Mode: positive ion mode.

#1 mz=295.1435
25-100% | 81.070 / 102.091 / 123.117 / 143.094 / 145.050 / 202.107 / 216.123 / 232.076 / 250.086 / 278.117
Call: [M+NH4]+ of C18H15NO2; a weak lead is Ethyl 2-cyano-3,3-diphenylacrylate, CCOC(=O)C(C#N)=C(c1ccccc1)c1ccccc1 or something close to it. Estimated probability 0.69. Elutes at 140 s.
Peak formulas, by exact mass: 278.117 C18H16NO2+ (loss of NH3) | 250.086 C16H12NO2+ (loss of C2H7N) | 232.076 C16H10NO+ (loss of C2H9NO) | 102.091 C5H12NO+ (loss of C13H7NO) | 81.070 C6H9+
Possible structures for C18H15NO2 [M+NH4]+ (probability): Ethyl 2-cyano-3,3-diphenylacrylate, CCOC(=O)C(C#N)=C(c1ccccc1)c1ccccc1: 33% | not listed: 67%

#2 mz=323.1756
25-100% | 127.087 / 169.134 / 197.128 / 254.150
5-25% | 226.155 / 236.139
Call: Small ions: 169.134 C9H17N2O+, 127.087 C6H11N2O+. Elutes at 68 s.

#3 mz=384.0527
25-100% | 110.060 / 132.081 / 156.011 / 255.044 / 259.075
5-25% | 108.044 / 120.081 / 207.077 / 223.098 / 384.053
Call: Ranked ion formulas (unconfirmed): C11H18N3O8S2+ (96% of fragment height). Small ions: 132.081 C9H10N+, 120.081 C8H10N+, 110.060 C6H8NO+, 108.044 C6H6NO+. Elutes at 159 s.

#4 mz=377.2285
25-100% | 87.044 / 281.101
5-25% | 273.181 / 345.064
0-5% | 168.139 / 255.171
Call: Ion C17H33N2O7+, likely [M+H]+ of C17H32N2O7; structure open. Another ion of the same compound would help confirm this. Estimated probability 0.83. Elutes at 195 s.
Peak formulas, by exact mass: 273.181 C13H25N2O4+ (loss of C4H8O3) | 255.171 C13H23N2O3+ (loss of C4H10O4) | 168.139 C10H18NO+ | 87.044 C4H7O2+

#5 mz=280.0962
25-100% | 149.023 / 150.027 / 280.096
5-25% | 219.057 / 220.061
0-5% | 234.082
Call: Tentative composition C18H16OP+. What was isolated is the M+1 isotope of that ion. Elutes at 230 s.

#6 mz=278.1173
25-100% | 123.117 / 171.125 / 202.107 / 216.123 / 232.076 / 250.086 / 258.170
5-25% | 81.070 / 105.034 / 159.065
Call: [M+H]+ of C18H15NO2: Ethyl 2-cyano-3,3-diphenylacrylate, CCOC(=O)C(C#N)=C(c1ccccc1)c1ccccc1, or an isomer much like it. Elutes at 122 s.

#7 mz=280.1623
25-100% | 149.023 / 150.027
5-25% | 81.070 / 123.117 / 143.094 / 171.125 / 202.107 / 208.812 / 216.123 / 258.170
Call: Small ions: 123.117 C9H15+, 81.070 C6H9+. Elutes at 159 s.

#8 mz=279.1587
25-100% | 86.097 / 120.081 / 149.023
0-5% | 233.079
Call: Small ions: 120.081 C8H10N+, 86.097 C5H12N+. Elutes at 125 s.

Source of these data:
Sample origin: Homo sapiens
Acquired on: Q Exactive
Material: tooth powder
Clinical group: no disease reported
Extract: methanol-water (1:1)
Method: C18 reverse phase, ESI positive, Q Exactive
Study: phase2 1000 teeth
